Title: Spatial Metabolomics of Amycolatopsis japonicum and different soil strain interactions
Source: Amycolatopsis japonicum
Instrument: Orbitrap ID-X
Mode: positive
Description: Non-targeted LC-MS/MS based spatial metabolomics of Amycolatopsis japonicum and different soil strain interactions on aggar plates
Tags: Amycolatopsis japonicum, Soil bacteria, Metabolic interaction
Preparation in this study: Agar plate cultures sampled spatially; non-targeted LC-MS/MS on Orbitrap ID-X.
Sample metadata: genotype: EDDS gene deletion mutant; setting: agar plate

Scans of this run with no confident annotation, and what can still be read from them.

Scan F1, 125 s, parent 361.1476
70.0649 14 C4H8N+
84.0806 31 C5H10N+
86.0962 65 C5H12N+
126.0912 21 C7H12NO+
165.0999 44 C7H14N2NaO+ (C8H8N2O4 lost)
166.0839 49 C7H13NNaO2+ (C8H9N3O3 lost)
173.0322 100 C7H6N2NaO2+ (C8H16N2O3 lost)
191.0427 17 C7H8N2NaO3+ (C8H14N2O2 lost)
211.1055 70 C8H16N2NaO3+ (C7H6N2O2 lost)
361.1486 32 C15H22N4NaO5+ (precursor)
Result: Best ion formula, uncertain: C15H22N4NaO5+. Likely class: Carboxylic acids and derivatives. Another ion of the same compound would help confirm this. Estimated probability 0.76.

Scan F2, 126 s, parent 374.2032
70.0649 29 C4H8N+
83.0602 25 C4H7N2+
84.0441 100 C4H6NO+
84.0805 22 C5H10N+
86.0961 81 C5H12N+
132.1017 34 C6H14NO2+
181.0608 35 C8H9N2O3+ (C7H19N3O3 lost)
209.0555 23
226.0821 36 C9H12N3O4+ (C6H16N2O2 lost)
294.1454 27 C14H20N3O4+ (CH8N2O2 lost)
Result: C15H28N5O6+; most likely C15H27N5O6 as [M+H]+. No structure assigned. Estimated probability 0.80.
Possible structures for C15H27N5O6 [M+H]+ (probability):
- Gln-Asn-Leu, CC(C)CC(NC(=O)C(CC(N)=O)NC(=O)C(N)CCC(N)=O)C(=O)O: 0.21
- Asn-Gln-Leu, CC(C)CC(NC(=O)C(CCC(N)=O)NC(=O)C(N)CC(N)=O)C(=O)O: 0.08
- Gln-Asn-Ile, CCC(C)C(NC(=O)C(CC(N)=O)NC(=O)C(N)CCC(N)=O)C(=O)O: 0.06
- Asn-Gln-Ile, CCC(C)C(NC(=O)C(CCC(N)=O)NC(=O)C(N)CC(N)=O)C(=O)O: 0.04
- not listed: 0.61

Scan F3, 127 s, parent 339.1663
70.0648 4
84.0442 3
84.0804 26 C5H10N+
123.0551 21 C6H7N2O+
126.0910 21 C7H12NO+
130.0861 14 C6H12NO2+
148.0757 9 C9H10NO+ (C6H13N3O4 lost)
151.0500 100 C7H7N2O2+ (C8H16N2O3 lost)
180.0658 4
189.1230 7 C8H17N2O3+ (C7H6N2O2 lost)
Result: Best ion formula, uncertain: C15H23N4O5+. Likely class: Carboxylic acids and derivatives. Estimated probability 0.80.

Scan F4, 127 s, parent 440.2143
70.0647 53 C4H8N+
84.0441 13 C4H6NO+
84.0804 19 C5H10N+
100.0393 11 C4H6NO2+
116.0705 17 C5H10NO2+
126.0911 7 C7H12NO+
129.0654 7 C5H9N2O2+
130.0861 9 C6H12NO2+
181.0607 50 C8H9N2O3+
213.1232 100 C10H17N2O3+
Result: Best ion formula, uncertain: C19H30N5O7+. Another ion of the same compound would help confirm this. Estimated probability 0.90.

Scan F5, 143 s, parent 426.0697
81.0332 44 C5H5O+
98.9839 19 H4O4P+
99.0438 30 C5H7O2+
230.0561 90 C11H8N3O3+ (C5H9O6P lost)
285.0873 26 C15H13N2O4+ (CH4NO5P lost)
310.0831 40 C14H17NO5P+ (C2N2O4 lost)
328.0936 91 C16H14N3O5+ (H3PO4 lost)
346.1038 62 C16H16N3O6+ (HPO3 lost)
408.0605 29
426.0708 100 C16H17N3O9P+ (precursor)
Result: C16H17N3O9P+; most likely C16H16N3O9P as [M+H]+. No structure assigned. Estimated probability 0.71.

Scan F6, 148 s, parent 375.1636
72.0807 6 C4H10N+
84.0809 3
129.1021 3
165.0659 7 C8H9N2O2+
165.0999 19 C7H14N2NaO+
166.0840 37 C7H13NNaO2+
187.0479 100 C8H8N2NaO2+ (C8H16N2O3 lost)
205.0585 15 C8H10N2NaO3+ (C8H14N2O2 lost)
211.1055 46 C8H16N2NaO3+ (C8H8N2O2 lost)
375.1635 22 C16H24N4NaO5+ (precursor)
Result: Best ion formula, uncertain: C16H24N4NaO5+. Another ion of the same compound would help confirm this. Estimated probability 0.59.

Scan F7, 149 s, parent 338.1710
70.0649 17 C4H8N+
120.0805 28 C8H10N+
121.0839 23
136.0619 20 C7H8N2O+•
173.1076 14 C11H13N2+ (C5H11NO5 lost)
177.1101 16
191.1179 49 C11H15N2O+ (C5H9NO4 lost)
192.1210 100
209.1287 26 C11H17N2O2+ (C5H7NO3 lost)
210.1320 44
Result: Best ion formula, uncertain: C16H24N3O5+. A better scan would help confirm this. Estimated probability 0.77.

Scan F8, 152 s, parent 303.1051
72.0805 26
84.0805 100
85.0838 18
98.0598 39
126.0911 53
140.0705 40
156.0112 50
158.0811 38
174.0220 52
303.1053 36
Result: Low-mass fragments fit 158.0811 C7H12NO3+, 140.0705 C7H10NO2+, 126.0911 C7H12NO+, 98.0598 C5H8NO+, 84.0805 C5H10N+, 72.0805 C4H10N+. Commonly read as 84.0805 (lysine or pipecolate immonium), though other structures fit.

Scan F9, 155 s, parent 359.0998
72.0806 4 C4H10N+
84.0803 3
86.0962 49 C5H12N+
97.0282 8 C5H5O2+
133.0314 4
147.0916 100 C9H11N2+ from *n1cnc2cc(C)c(C)cc21
199.1803 17
227.1028 5 C10H15N2O4+ (C4H5O3P lost)
Result: [M+H]+ of C14H19N2O7P, probably alpha-ribazole-5'-P, Cc1cc2ncn(C3OC(COP(=O)(O)O)C(O)C3O)c2cc1C. Likely class: Purine nucleotides. Estimated probability 0.77.
Possible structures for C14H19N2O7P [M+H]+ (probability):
- alpha-ribazole-5'-P, Cc1cc2ncn(C3OC(COP(=O)(O)O)C(O)C3O)c2cc1C: 0.77
- Cc1cc2ncn(C3OC(CO)C(OP(=O)(O)O)C3O)c2cc1C: 0.05
- not listed: 0.18

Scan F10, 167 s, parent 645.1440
117.0546 6 C5H9O3+
230.0571 17 C9H13NO4P+
346.1035 100
362.8239 6
364.1129 19 C16H18N3O7+
408.0599 13
426.0699 69 C16H17N3O9P+
444.0811 9
498.0929 9
645.1432 10 C24H30N4O15P+ (precursor)
Result: [M+H]+ of C24H29N4O15P, probably CC(OP(=O)(O)OCC(O)C(O)C(O)Cn1c2nc(=O)[nH]c(=O)c-2cc2ccc(O)cc21)C(=O)NC(CCC(=O)O)C(=O)O. Likely class: Carboxylic acids and derivatives. Estimated probability 0.74.
Possible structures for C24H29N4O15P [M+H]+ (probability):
- CC(OP(=O)(O)OCC(O)C(O)C(O)Cn1c2nc(=O)[nH]c(=O)c-2cc2ccc(O)cc21)C(=O)NC(CCC(=O)O)C(=O)O: 0.74
- not listed: 0.26

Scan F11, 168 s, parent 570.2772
116.0706 14 C5H10NO2+
183.1131 3
199.1076 40 C9H15N2O3+
201.1235 8 C9H17N2O3+
227.1029 100 C10H15N2O4+
310.1766 3
342.1659 55 C15H24N3O6+
Result: Best ion formula, uncertain: C25H40N5O10+. Estimated probability 0.79.
Possible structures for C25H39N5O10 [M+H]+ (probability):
- CCC(C)C(N)C(=O)NC(CC(=O)O)C(=O)N1CCCC1C(=O)NC(CCC(=O)O)C(=O)N1CCCC1C(=O)O (in silico): 0.13
- not listed: 0.87

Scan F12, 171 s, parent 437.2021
70.0648 100 C4H8N+
84.0804 21 C5H10N+
86.0960 23 C5H12N+
120.0806 78 C8H10N+
127.0863 36 C6H11N2O+
129.1021 28 C6H13N2O+
155.0813 21 C7H11N2O2+
191.1177 64 C11H15N2O+
201.0869 53 C8H13N2O4+
203.1027 43 C8H15N2O4+
Result: Best ion formula, uncertain: C20H29N4O7+. Another ion of the same compound would help confirm this. Estimated probability 0.57.

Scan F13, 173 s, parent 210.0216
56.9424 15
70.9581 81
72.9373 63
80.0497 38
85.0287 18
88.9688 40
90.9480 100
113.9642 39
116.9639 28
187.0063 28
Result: Likely inorganic or metal-containing ion. Estimated probability 0.80.

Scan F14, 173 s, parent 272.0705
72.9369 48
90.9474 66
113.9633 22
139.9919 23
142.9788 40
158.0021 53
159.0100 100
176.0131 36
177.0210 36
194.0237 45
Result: Probably not a sample metabolite as such: iron adduct ion, FeC11H20O4+. Estimated probability 0.93.

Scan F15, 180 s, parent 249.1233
75.0992 4
84.0806 8 C5H10N+ (C8H7NO3 lost)
86.0961 5 C5H12N+ (C8H5NO3 lost)
171.0921 32 C11H11N2+ (C2H6O3 lost)
185.1076 24 C12H13N2+ (CH2O2 + H2O lost)
213.1026 100 C13H13N2O+ (2 H2O lost)
231.1134 93 C13H15N2O2+ (H2O lost)
249.1253 6 C13H17N2O3+ (precursor)
Result: C13H17N2O3+; most likely C13H16N2O3 as [M+H]+. No structure assigned. Estimated probability 0.88.

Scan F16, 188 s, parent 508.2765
70.0649 13 C4H8N+
72.0805 20 C4H10N+
84.0441 37 C4H6NO+
101.0707 36 C4H9N2O+
136.0755 60 C8H10NO+
183.1132 30 C9H15N2O2+
228.1345 100 C10H18N3O3+
229.1186 58 C10H17N2O4+
235.1445 68 C13H19N2O2+
246.1448 41 C10H20N3O4+
Result: Likely CC(C)C(NC(=O)C(CCC(N)=O)NC(=O)C(NC(=O)C(N)Cc1ccc(O)cc1)C(C)C)C(=O)O or a close isomer (C24H37N5O7, [M+H]+). Estimated probability 0.71.
Possible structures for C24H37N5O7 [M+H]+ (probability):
- CC(C)C(NC(=O)C(CCC(N)=O)NC(=O)C(NC(=O)C(N)Cc1ccc(O)cc1)C(C)C)C(=O)O: 0.71
- not listed: 0.29

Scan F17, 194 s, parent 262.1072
70.0649 31 C4H8N+ (C10H8O4 lost)
71.0683 12
84.0442 11 C4H6NO+ (C10H10O3 lost)
105.0698 9 C8H9+ (C6H7NO4 lost)
120.0807 9 C8H10N+ (C6H6O4 lost)
121.0843 6
130.0498 8 C5H8NO3+ (C9H8O lost)
133.0648 100 C9H9O+ (C5H7NO3 lost)
136.0758 12 C8H10NO+ (C6H6O3 lost)
137.0790 10
Result: Best ion formula, uncertain: C14H16NO4+. Estimated probability 0.66.

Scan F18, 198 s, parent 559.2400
136.0752 100 C8H10NO+
187.1074 6 C8H15N2O3+
233.1128 8 C9H17N2O5+
251.1024 4
279.0979 4 C13H15N2O5+
299.1391 53 C17H19N2O3+
327.1338 10 C18H19N2O4+
442.1598 6 C22H24N3O7+ (C5H11NO2 lost)
Result: C27H35N4O9+; most likely C27H34N4O9 as [M+H]+. No structure assigned. Likely class: Polypeptides. Estimated probability 0.78.
Possible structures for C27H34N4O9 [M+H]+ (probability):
- CC(C)C(NC(=O)C(CC(=O)O)NC(=O)C(Cc1ccc(O)cc1)NC(=O)C(N)Cc1ccc(O)cc1)C(=O)O (in silico): 0.09
- CC(C)C(NC(=O)C(Cc1ccc(O)cc1)NC(=O)C(N)Cc1ccc(O)cc1)C(=O)NC(CC(=O)O)C(=O)O (in silico): 0.07
- not listed: 0.84

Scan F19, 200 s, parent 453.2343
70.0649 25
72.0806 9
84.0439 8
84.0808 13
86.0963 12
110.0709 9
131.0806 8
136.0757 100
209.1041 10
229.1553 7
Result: Low-mass fragments fit 136.0757 C8H10NO+, 131.0806 C5H11N2O2+, 110.0709 C5H8N3+, 86.0963 C5H12N+, 84.0808 C5H10N+, 84.0439 C4H6NO+, 72.0806 C4H10N+, 70.0649 C4H8N+. Commonly read as 136.0757 (tyrosine immonium), 70.0649 (proline immonium), though other structures fit. Formula candidates: C21H33N4O7+, score 0.19.

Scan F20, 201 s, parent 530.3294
86.0961 28 C5H12N+
110.0711 81 C5H8N3+
157.1082 16 C6H13N4O+
223.1556 81 C11H19N4O+
226.1190 16 C10H16N3O3+
241.1296 64 C10H17N4O3+
251.1503 80 C12H19N4O2+
269.1248 28 C11H17N4O4+
417.2460 34 C17H33N6O6+ (C6H11NO lost)
530.3310 100 C23H44N7O7+ (precursor)
Result: C23H44N7O7+; most likely C23H43N7O7 as [M+H]+. No structure assigned. A better scan would help confirm this. Estimated probability 0.91.

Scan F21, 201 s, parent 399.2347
70.0648 100 C4H8N+
72.0803 16 C4H10N+
86.0962 19 C5H12N+
112.0867 14 C5H10N3+
143.1177 17 C7H15N2O+
229.1547 25 C11H21N2O3+ (C6H10N4O2 lost)
241.1296 29 C10H17N4O3+ (C7H14N2O2 lost)
258.1568 30
286.1514 67 C11H20N5O4+ (C6H11NO lost)
371.2398 31 C16H31N6O4+ (CO lost)
Result: Best ion formula, uncertain: C17H31N6O5+. Estimated probability 0.54.

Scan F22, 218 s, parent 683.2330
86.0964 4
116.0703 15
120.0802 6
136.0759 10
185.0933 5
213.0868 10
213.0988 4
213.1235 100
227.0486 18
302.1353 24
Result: Low-mass fragments fit 136.0759 C8H10NO+, 120.0802 C8H10N+, 116.0703 C5H10NO2+.

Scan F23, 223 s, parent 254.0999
84.0805 7 C5H10N+ (C5H7NaO5 lost)
116.9657 18
141.0156 100 C4H6NaO4+ (C6H11NO lost)
154.0836 23 C6H13NNaO2+ (C4H4O3 lost)
157.9922 18
180.0142 6
194.0307 6
195.1102 6
198.0236 9
254.0997 47 C10H17NNaO5+ (precursor)
Result: Tentatively 2-(3-carboxypropanoylamino)-3-methylpentanoic acid, CCC(C)C(NC(=O)CCC(=O)O)C(=O)O or a related isomer (C10H17NO5, [M+Na]+). Likely class: Carboxylic acids and derivatives. Estimated probability 0.60.
Possible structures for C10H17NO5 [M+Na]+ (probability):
- N-succinyl-leucine, CC(C)CC(NC(=O)CCC(=O)O)C(=O)O: 0.21
- 2-(3-carboxypropanoylamino)-3-methylpentanoic acid, CCC(C)C(NC(=O)CCC(=O)O)C(=O)O: 0.09
- not listed: 0.70

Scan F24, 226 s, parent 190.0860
73.0286 8 C3H5O2+ (C8H7N lost)
103.0547 8 C8H7+ (C3H5NO2 lost)
117.0705 8 C9H9+ (C2H3NO2 lost)
118.0657 45 C8H8N+ (C3H4O2 lost)
120.0813 29 C8H10N+ (C3H2O2 lost)
130.0658 100 C9H8N+ (C2H4O2 lost)
131.0498 7 C9H7O+ (C2H5NO lost)
132.0815 7 C9H10N+ (C2H2O2 lost)
144.0815 77
172.0765 6
Result: C11H12NO2+; most likely C11H11NO2 as [M+H]+. No structure assigned. A better scan would help confirm this. Estimated probability 0.86.
Possible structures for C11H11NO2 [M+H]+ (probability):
- 2-hydroxy-3-(1H-indol-3-yl)propanal, O=CC(O)Cc1c[nH]c2ccccc12: 0.21
- not listed: 0.79

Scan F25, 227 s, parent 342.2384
70.0648 100 C4H8N+
72.0808 9 C4H10N+
84.0805 33 C5H10N+
85.0838 7
86.0961 32 C5H12N+
155.0813 13 C7H11N2O2+ (C10H21NO2 lost)
163.9018 6
165.0665 11 C8H9N2O2+ (C9H23NO2 lost)
183.1479 7
229.1548 46 C11H21N2O3+ (C6H11NO lost)
Result: Tentatively diprotin A, CCC(C)C(N)C(=O)N1CCCC1C(=O)NC(C(=O)O)C(C)CC or a related isomer (C17H31N3O4, [M+H]+). Likely class: Carboxylic acids and derivatives. Estimated probability 0.58.
Possible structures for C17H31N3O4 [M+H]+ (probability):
- diprotin A, CCC(C)C(N)C(=O)N1CCCC1C(=O)NC(C(=O)O)C(C)CC: 0.58
- Ile-Pro-Leu, CCC(C)C(N)C(=O)N1CCCC1C(=O)NC(CC(C)C)C(=O)O: 0.04
- Leu-Pro-Ile, CCC(C)C(NC(=O)C1CCCN1C(=O)C(N)CC(C)C)C(=O)O: 0.03
- not listed: 0.35

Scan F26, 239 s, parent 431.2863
70.0648 9 C4H8N+
72.0806 7 C4H10N+
86.0961 100 C5H12N+
116.0704 8 C5H10NO2+
143.0813 8 C6H11N2O2+
161.0919 5 C6H13N2O3+
171.0766 13 C7H11N2O3+
189.0869 11 C7H13N2O4+
245.1866 19 C12H25N2O3+ (C8H14N2O3 lost)
284.1607 11 C13H22N3O4+ (C7H17NO2 lost)
Result: C20H39N4O6+; most likely C20H38N4O6 as [M+H]+. No structure assigned. A better scan would help confirm this. Estimated probability 0.88.

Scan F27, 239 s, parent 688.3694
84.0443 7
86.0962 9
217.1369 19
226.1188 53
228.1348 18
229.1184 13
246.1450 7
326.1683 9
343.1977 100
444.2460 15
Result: Low-mass fragments fit 86.0962 C5H12N+, 84.0443 C4H6NO+.

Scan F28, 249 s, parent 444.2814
70.0653 15 C4H8N+
86.0967 100 C5H12N+
113.0602 16 C6H9O2+
115.0872 32 C5H11N2O+
143.0823 28
143.1188 58
171.1141 15
200.1043 53
285.1948 27 C18H25N2O+ (C2H13N3O5 lost)
313.1891 11
Result: Best ion formula, uncertain: C20H38N5O6+. Another ion of the same compound would help confirm this. Estimated probability 0.61.

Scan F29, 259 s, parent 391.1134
66.8959 7
84.9130 6
132.0442 6 C8H6NO+
149.0231 100 C8H5O3+
261.0862 9 C13H13N2O4+ (C5H6O4 lost)
299.1038 21
327.0980 16 C17H15N2O5+ (CH2O2 + H2O lost)
345.8834 6
Result: Best ion formula, uncertain: C18H19N2O8+. Estimated probability 0.51.

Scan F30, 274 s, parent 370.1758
84.0442 6 C4H6NO+
120.0806 100 C8H10N+
156.0652 12 C7H10NO3+
166.0863 15 C9H12NO2+
177.1022 10 C10H13N2O+ (C10H11NO3 lost)
223.0970 25 C12H15O4+ (C8H9N3 lost)
Result: Likely Phe-Gly-Phe, NC(Cc1ccccc1)C(=O)NCC(=O)NC(Cc1ccccc1)C(=O)O or a close isomer (C20H23N3O4, [M+H]+). Estimated probability 0.73.
Possible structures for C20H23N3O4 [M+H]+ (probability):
- Phe-Gly-Phe, NC(Cc1ccccc1)C(=O)NCC(=O)NC(Cc1ccccc1)C(=O)O: 0.73
- not listed: 0.27

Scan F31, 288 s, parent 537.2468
86.0962 7 C5H12N+
120.0807 100 C8H10N+
141.0659 8 C6H9N2O2+
158.0925 39 C6H12N3O2+
186.0875 22 C7H12N3O3+
188.0710 25 C11H10NO2+
205.0978 21 C11H13N2O2+
274.1193 20
333.1563 46
352.1664 34
Result: Best ion formula, uncertain: C27H33N6O6+. Estimated probability 0.61.

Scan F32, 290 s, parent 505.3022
70.0648 13 C4H8N+
72.0805 37 C4H10N+
86.0962 14 C5H12N+
120.0806 100 C8H10N+
132.1020 8 C6H14NO2+
201.1231 53 C9H17N2O3+
227.9055 7
229.1183 41 C10H17N2O4+
229.1551 10 C11H21N2O3+
279.1712 72
Result: Best ion formula, uncertain: C26H41N4O6+. Estimated probability 0.61.

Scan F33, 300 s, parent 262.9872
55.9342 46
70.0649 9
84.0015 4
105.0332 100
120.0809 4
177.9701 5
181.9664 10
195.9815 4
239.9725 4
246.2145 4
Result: Likely inorganic or metal-containing ion. Estimated probability 0.80.

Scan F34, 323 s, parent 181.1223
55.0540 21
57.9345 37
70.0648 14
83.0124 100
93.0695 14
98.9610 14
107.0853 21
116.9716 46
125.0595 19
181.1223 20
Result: Neutral losses: C4H8 to 125.0595. Low-mass fragments fit 125.0595 C7H9O2+, 107.0853 C8H11+, 93.0695 C7H9+, 83.0124 C4H3O2+, 55.0540 C4H7+.
